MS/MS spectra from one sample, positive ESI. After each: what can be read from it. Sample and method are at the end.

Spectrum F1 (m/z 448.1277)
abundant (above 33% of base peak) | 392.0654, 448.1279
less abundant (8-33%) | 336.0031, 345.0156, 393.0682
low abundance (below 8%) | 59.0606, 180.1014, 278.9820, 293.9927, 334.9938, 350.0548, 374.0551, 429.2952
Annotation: Reads as metal adduct ion. Retention 382 s.

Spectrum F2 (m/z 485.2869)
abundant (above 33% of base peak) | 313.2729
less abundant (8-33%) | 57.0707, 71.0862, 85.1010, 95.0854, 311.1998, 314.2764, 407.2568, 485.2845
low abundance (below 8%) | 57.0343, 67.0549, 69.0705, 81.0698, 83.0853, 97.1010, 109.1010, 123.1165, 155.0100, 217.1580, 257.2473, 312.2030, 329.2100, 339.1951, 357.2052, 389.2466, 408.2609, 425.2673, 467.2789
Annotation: Tentatively the lipid LPG 16:0 (C22H45O9P, [M+H]+). Retention 382 s.
Peaks:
  57.0343 C3H5O+
  57.0707 C4H9+
  69.0705 C5H9+
  71.0862 C5H11+
  81.0698 C6H9+
  83.0853 C6H11+
  85.1010 C6H13+
  95.0854 C7H11+
  97.1010 C7H13+
  109.1010 C8H13+
  217.1580 C15H21O+
  313.2729 C19H37O3+
  485.2845 C22H46O9P+ (precursor)

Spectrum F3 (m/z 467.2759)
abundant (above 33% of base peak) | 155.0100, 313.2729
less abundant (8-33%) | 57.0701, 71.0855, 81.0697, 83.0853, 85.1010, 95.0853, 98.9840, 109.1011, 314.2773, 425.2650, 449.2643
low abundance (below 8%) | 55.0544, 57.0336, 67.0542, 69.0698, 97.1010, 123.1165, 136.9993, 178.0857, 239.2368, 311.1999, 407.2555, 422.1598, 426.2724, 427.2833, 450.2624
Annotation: Best ion formula, uncertain: C22H44O8P+. Retention 384 s.
Peaks:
  57.0336 C3H5O+
  57.0701 C4H9+
  67.0542 C5H7+
  69.0698 C5H9+
  71.0855 C5H11+
  81.0697 C6H9+
  83.0853 C6H11+
  85.1010 C6H13+
  95.0853 C7H11+
  98.9840 H4O4P+
  109.1011 C8H13+
  123.1165 C9H15+
  155.0100 C3H8O5P+
  239.2368 C16H31O+
  313.2729 C19H37O3+
  407.2555 C20H40O6P+ (C2H4O2 lost)
  425.2650 C20H42O7P+ (C2H2O lost)
  449.2643 C22H42O7P+ (H2O lost)

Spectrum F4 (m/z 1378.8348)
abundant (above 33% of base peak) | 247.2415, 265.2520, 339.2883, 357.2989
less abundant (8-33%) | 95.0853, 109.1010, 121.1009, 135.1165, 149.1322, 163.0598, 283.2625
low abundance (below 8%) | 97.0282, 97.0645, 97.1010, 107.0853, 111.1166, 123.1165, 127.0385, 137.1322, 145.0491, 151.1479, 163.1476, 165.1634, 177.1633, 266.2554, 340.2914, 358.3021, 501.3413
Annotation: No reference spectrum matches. No confident formula. Small ions: 163.0598 C6H11O5+, 149.1322 C11H17+, 145.0491 C6H9O4+, 135.1165 C10H15+, 127.0385 C6H7O3+, 109.1010 C8H13+, 97.1010 C7H13+, 97.0282 C5H5O2+, 95.0853 C7H11+. Retention 385 s.

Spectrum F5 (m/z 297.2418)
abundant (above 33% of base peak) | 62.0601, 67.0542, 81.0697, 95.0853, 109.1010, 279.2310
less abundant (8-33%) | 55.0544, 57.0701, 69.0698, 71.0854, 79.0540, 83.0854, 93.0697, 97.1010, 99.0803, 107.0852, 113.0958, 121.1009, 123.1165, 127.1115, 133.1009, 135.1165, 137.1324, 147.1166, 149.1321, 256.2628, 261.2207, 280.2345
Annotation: Composition C18H33O3+; not identified further. Retention 386 s.
Peaks:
  55.0544 C4H7+
  57.0701 C4H9+
  67.0542 C5H7+
  69.0698 C5H9+
  71.0854 C5H11+
  79.0540 C6H7+
  81.0697 C6H9+
  83.0854 C6H11+
  93.0697 C7H9+
  95.0853 C7H11+
  97.1010 C7H13+
  99.0803 C6H11O+
  107.0852 C8H11+
  109.1010 C8H13+
  113.0958 C7H13O+
  123.1165 C9H15+
  127.1115 C8H15O+
  133.1009 C10H13+
  135.1165 C10H15+
  137.1324 C10H17+
  147.1166 C11H15+
  149.1321 C11H17+
  261.2207 C18H29O+ (2 H2O lost)
  279.2310 C18H31O2+ (H2O lost)

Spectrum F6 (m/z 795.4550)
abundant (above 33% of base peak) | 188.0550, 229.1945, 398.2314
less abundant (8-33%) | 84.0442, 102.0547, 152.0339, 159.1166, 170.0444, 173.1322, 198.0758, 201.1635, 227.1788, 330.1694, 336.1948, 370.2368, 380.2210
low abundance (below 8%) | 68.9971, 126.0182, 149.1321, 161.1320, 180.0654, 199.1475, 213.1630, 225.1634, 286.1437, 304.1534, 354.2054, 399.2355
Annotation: Best ion formula, uncertain: C48H63N2O8+. Retention 386 s.
Peaks:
  68.9971 C3HO2+
  84.0442 C4H6NO+
  102.0547 C4H8NO2+
  126.0182 C5H4NO3+
  149.1321 C11H17+
  152.0339 C7H6NO3+
  159.1166 C12H15+
  161.1320 C12H17+
  170.0444 C7H8NO4+
  173.1322 C13H17+
  180.0654 C9H10NO3+
  188.0550 C7H10NO5+
  198.0758 C9H12NO4+
  199.1475 C15H19+
  201.1635 C15H21+
  213.1630 C16H21+
  225.1634 C17H21+
  227.1788 C17H23+
  229.1945 C17H25+
  286.1437 C17H20NO3+
  304.1534 C17H22NO4+
  330.1694 C19H24NO4+
  336.1948 C22H26NO2+
  354.2054 C22H28NO3+
  370.2368 C23H32NO3+
  380.2210 C24H30NO3+
  398.2314 C24H32NO4+

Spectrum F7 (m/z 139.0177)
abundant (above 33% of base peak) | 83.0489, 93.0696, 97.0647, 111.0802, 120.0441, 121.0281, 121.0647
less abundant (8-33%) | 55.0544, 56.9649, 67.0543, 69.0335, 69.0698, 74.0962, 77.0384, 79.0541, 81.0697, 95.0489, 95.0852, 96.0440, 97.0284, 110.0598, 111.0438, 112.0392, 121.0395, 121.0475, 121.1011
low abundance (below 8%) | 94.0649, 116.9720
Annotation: Reads as calcium adduct ion (CaC4H7N2O+). This scan alone may not settle the call. Retention 387 s.

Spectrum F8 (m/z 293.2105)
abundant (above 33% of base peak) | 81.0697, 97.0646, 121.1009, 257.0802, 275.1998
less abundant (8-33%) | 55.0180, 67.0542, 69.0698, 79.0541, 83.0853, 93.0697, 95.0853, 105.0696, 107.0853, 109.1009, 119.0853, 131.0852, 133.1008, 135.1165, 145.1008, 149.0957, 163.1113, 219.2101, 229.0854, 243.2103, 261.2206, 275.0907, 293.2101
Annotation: Composition C18H29O3+; not identified further. Retention 387 s.
Peaks:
  55.0180 C3H3O+
  67.0542 C5H7+
  69.0698 C5H9+
  79.0541 C6H7+
  81.0697 C6H9+
  83.0853 C6H11+
  93.0697 C7H9+
  95.0853 C7H11+
  97.0646 C6H9O+
  105.0696 C8H9+
  107.0853 C8H11+
  109.1009 C8H13+
  119.0853 C9H11+
  131.0852 C10H11+
  133.1008 C10H13+
  135.1165 C10H15+
  145.1008 C11H13+
  149.0957 C10H13O+
  163.1113 C11H15O+
  219.2101 C16H27+ (C2H2O3 lost)
  275.1998 C18H27O2+ (H2O lost)
  293.2101 C18H29O3+ (precursor)

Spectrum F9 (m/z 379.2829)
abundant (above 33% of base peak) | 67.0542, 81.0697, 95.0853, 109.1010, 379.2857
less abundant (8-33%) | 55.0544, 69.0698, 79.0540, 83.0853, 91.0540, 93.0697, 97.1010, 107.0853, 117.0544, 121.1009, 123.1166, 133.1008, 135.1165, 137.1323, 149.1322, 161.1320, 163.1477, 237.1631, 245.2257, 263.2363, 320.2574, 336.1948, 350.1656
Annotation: Best ion formula, uncertain: C23H39O4+. Retention 387 s.
Peaks:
  55.0544 C4H7+
  67.0542 C5H7+
  69.0698 C5H9+
  79.0540 C6H7+
  81.0697 C6H9+
  83.0853 C6H11+
  91.0540 C7H7+
  93.0697 C7H9+
  95.0853 C7H11+
  97.1010 C7H13+
  107.0853 C8H11+
  109.1010 C8H13+
  117.0544 C5H9O3+
  123.1166 C9H15+
  133.1008 C10H13+
  135.1165 C10H15+
  137.1323 C10H17+
  149.1322 C11H17+
  161.1320 C12H17+
  163.1477 C12H19+
  245.2257 C18H29+
  263.2363 C18H31O+
  379.2857 C23H39O4+ (precursor)

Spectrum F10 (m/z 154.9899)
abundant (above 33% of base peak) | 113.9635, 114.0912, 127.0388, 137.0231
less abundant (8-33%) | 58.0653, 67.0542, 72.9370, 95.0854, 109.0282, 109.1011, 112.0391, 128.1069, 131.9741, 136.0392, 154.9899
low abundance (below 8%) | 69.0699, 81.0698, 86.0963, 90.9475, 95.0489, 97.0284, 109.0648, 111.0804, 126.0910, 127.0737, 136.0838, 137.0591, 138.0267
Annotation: Reads as iron adduct ion (FeC4H7N2O+). This scan alone may not settle the call. Retention 388 s.

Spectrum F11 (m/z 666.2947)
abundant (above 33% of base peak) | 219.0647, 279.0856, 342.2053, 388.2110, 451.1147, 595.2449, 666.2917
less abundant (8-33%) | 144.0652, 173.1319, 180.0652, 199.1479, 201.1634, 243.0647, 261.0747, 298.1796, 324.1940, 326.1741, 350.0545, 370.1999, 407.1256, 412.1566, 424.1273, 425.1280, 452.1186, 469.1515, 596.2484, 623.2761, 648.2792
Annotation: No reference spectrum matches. No confident formula. Small ions: 173.1319 C13H17+, 144.0652 C6H10NO3+. Retention 388 s.

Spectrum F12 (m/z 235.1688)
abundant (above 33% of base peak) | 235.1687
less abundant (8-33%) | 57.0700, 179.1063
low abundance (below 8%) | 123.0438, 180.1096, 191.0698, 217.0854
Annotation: Likely 3,5-Ditert-butyl-4-hydroxybenzaldehyde, CC(C)(C)c1cc(C=O)cc(C(C)(C)C)c1O (C15H22O2, [M+H]+). Retention 389 s.
Peaks:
  57.0700 C4H9+
  123.0438 C7H7O2+
  179.1063 C11H15O2+ (C4H8 lost)
  235.1687 C15H23O2+ (precursor)
Chance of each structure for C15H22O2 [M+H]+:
  3,5-Ditert-butyl-4-hydroxybenzaldehyde, CC(C)(C)c1cc(C=O)cc(C(C)(C)C)c1O 0.88
  3,5-Di-tert-butylsalicylaldehyde, CC(C)(C)c1cc(C=O)c(O)c(C(C)(C)C)c1 0.06
  other 0.06

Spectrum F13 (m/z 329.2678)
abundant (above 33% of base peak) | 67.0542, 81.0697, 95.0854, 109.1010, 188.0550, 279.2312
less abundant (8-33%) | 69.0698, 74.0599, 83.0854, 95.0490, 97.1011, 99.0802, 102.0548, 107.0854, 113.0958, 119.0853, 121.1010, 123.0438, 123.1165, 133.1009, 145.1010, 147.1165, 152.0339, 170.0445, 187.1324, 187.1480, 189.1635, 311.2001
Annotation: Tentatively the lipid FA 19:1;O2 (C19H36O4, [M+H]+). Retention 389 s.
Peaks:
  67.0542 C5H7+
  69.0698 C5H9+
  81.0697 C6H9+
  83.0854 C6H11+
  95.0490 C6H7O+
  95.0854 C7H11+
  97.1011 C7H13+
  99.0802 C6H11O+
  107.0854 C8H11+
  109.1010 C8H13+
  113.0958 C7H13O+
  119.0853 C9H11+
  123.0438 C7H7O2+
  123.1165 C9H15+
  133.1009 C10H13+
  145.1010 C11H13+
  147.1165 C11H15+
  187.1324 C10H19O3+
  279.2312 C18H31O2+ (CH6O2 lost)

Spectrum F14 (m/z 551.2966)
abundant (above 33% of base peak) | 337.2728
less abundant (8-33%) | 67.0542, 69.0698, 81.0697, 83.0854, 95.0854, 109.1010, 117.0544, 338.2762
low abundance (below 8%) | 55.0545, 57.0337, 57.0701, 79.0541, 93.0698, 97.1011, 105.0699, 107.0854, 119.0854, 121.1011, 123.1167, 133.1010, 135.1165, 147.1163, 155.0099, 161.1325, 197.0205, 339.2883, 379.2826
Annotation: Best ion formula, uncertain: C26H48O10P+. Retention 390 s.
Peaks:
  55.0545 C4H7+
  57.0337 C3H5O+
  67.0542 C5H7+
  69.0698 C5H9+
  81.0697 C6H9+
  83.0854 C6H11+
  93.0698 C7H9+
  95.0854 C7H11+
  97.1011 C7H13+
  109.1010 C8H13+
  117.0544 C5H9O3+
  123.1167 C9H15+
  155.0099 C3H8O5P+
  337.2728 C21H37O3+

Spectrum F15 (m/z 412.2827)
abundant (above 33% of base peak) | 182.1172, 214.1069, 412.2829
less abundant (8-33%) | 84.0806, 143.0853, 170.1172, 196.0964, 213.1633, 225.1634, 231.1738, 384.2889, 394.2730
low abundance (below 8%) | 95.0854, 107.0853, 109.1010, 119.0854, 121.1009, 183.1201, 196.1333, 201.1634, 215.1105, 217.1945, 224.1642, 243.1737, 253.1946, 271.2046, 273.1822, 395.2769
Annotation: Composition C26H38NO3+; not identified further. Likely class: Prenol lipids. Retention 391 s.
Peaks:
  84.0806 C5H10N+
  95.0854 C7H11+
  107.0853 C8H11+
  109.1010 C8H13+
  119.0854 C9H11+
  143.0853 C11H11+
  170.1172 C9H16NO2+
  182.1172 C10H16NO2+
  196.0964 C10H14NO3+
  196.1333 C11H18NO2+
  201.1634 C15H21+
  213.1633 C16H21+
  217.1945 C16H25+
  224.1642 C13H22NO2+
  225.1634 C17H21+
  231.1738 C16H23O+
  243.1737 C17H23O+
  253.1946 C19H25+
  271.2046 C19H27O+
  384.2889 C25H38NO2+ (CO lost)
  394.2730 C26H36NO2+ (H2O lost)
  412.2829 C26H38NO3+ (precursor)

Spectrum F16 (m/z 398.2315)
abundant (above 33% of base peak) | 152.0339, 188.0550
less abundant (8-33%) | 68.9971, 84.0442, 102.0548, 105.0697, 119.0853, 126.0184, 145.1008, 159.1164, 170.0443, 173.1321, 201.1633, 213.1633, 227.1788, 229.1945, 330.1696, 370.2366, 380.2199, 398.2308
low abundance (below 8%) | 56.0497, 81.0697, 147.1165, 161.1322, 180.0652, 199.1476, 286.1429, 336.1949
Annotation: C24H32NO4+; most likely C24H31NO4 as [M+H]+. No structure assigned. Retention 391 s.
Peaks:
  56.0497 C3H6N+
  68.9971 C3HO2+
  81.0697 C6H9+
  84.0442 C4H6NO+
  102.0548 C4H8NO2+
  105.0697 C8H9+
  119.0853 C9H11+
  126.0184 C5H4NO3+
  145.1008 C11H13+
  147.1165 C11H15+
  152.0339 C7H6NO3+
  159.1164 C12H15+
  161.1322 C12H17+
  170.0443 C7H8NO4+
  173.1321 C13H17+
  180.0652 C9H10NO3+
  199.1476 C15H19+
  201.1633 C15H21+
  213.1633 C16H21+
  227.1788 C17H23+
  229.1945 C17H25+
  286.1429 C17H20NO3+
  330.1696 C19H24NO4+ (C5H8 lost)
  336.1949 C22H26NO2+ (C2H6O2 lost)
  370.2366 C23H32NO3+ (CO lost)
  380.2199 C24H30NO3+ (H2O lost)
  398.2308 C24H32NO4+ (precursor)
Chance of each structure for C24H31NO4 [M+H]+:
  Altercrasin E, CC=CC1C=C2C=CC3CC(C)CCC3C2(C)C(=O)C12C(=O)NC(C(C)O)C2=O 0.15
  CC=CC=CC1C=CC2CC(C)C=CC2C1(C)C(O)=C1C(=O)NC(C(C)O)C1=O (in silico) 0.10
  other 0.75

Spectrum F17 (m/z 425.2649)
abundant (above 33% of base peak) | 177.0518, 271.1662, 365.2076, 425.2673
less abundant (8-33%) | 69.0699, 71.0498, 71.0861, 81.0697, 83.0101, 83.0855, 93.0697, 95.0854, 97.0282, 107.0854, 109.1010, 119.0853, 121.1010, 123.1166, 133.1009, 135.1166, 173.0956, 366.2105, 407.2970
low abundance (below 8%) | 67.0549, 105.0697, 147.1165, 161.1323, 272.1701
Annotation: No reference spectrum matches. Candidate ion formulas, none certain: C25H38NaO4+, score 0.08. Small ions: 161.1323 C12H17+, 147.1165 C11H15+, 135.1166 C10H15+, 133.1009 C10H13+, 123.1166 C9H15+, 119.0853 C9H11+, 109.1010 C8H13+, 107.0854 C8H11+, 105.0697 C8H9+, 97.0282 C5H5O2+, 95.0854 C7H11+, 93.0697 C7H9+, 83.0855 C6H11+, 81.0697 C6H9+, 69.0699 C5H9+. Retention 391 s.

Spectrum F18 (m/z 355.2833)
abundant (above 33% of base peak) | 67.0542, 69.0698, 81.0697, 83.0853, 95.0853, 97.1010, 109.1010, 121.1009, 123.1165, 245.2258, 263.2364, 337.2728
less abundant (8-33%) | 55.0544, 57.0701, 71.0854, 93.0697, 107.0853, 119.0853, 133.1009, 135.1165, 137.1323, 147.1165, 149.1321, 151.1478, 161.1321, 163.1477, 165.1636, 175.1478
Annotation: C21H39O4+; most likely C21H38O4 as [M+H]+. No structure assigned. Retention 392 s.
Peaks:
  55.0544 C4H7+
  57.0701 C4H9+
  67.0542 C5H7+
  69.0698 C5H9+
  71.0854 C5H11+
  81.0697 C6H9+
  83.0853 C6H11+
  93.0697 C7H9+
  95.0853 C7H11+
  97.1010 C7H13+
  107.0853 C8H11+
  109.1010 C8H13+
  119.0853 C9H11+
  123.1165 C9H15+
  133.1009 C10H13+
  135.1165 C10H15+
  137.1323 C10H17+
  147.1165 C11H15+
  149.1321 C11H17+
  151.1478 C11H19+
  161.1321 C12H17+
  163.1477 C12H19+
  165.1636 C12H21+
  175.1478 C13H19+
  245.2258 C18H29+
  263.2364 C18H31O+ (C3H8O3 lost)
  337.2728 C21H37O3+ (H2O lost)

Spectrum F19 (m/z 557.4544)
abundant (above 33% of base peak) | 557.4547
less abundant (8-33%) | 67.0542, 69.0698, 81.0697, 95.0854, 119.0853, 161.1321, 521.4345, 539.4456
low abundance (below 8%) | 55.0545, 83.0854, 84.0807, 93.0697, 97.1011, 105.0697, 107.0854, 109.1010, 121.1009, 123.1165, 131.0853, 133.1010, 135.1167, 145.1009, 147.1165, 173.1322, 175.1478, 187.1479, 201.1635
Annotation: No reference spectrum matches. No confident formula. Neutral losses: H2O to 539.4456, 2 H2O to 521.4345. Small ions: 173.1322 C13H17+, 161.1321 C12H17+, 147.1165 C11H15+, 145.1009 C11H13+, 135.1167 C10H15+, 133.1010 C10H13+, 131.0853 C10H11+, 123.1165 C9H15+, 119.0853 C9H11+, 109.1010 C8H13+, 107.0854 C8H11+, 105.0697 C8H9+, 97.1011 C7H13+, 95.0854 C7H11+, 93.0697 C7H9+, 84.0807 C5H10N+, 83.0854 C6H11+, 81.0697 C6H9+, 69.0698 C5H9+, 67.0542 C5H7+, 55.0545 C4H7+. Commonly read as 84.0807 (lysine or pipecolate immonium), though other structures fit. Retention 393 s.

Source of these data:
Sample origin: Alternaria
MS platform: Q Exactive
Study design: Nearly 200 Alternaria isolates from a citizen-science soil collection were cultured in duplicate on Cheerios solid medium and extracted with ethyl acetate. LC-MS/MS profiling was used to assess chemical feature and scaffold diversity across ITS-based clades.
Extract: ethyl acetate
Material: fungal culture extract
Time: 3 weeks
Method: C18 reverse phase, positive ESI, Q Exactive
Data set: Chemical and Genetic Fungal Diversity
Tags: LCMS, ALTERNARIA
